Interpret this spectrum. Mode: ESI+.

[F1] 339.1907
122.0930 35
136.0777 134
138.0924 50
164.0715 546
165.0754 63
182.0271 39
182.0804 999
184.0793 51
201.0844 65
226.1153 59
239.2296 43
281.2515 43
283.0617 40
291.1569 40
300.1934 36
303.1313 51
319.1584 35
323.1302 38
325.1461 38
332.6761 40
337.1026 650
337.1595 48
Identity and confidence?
Ion C17H27N2O5+, likely [M+H]+ of C17H26N2O5; structure open. This scan alone may not settle the call. Retention time: 2.7 min.
Peak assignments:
  182.0804 C9H12NO3+ (C8H15NO2 lost)
  164.0715 C9H10NO2+ (C8H17NO3 lost)
  138.0924 C8H12NO+
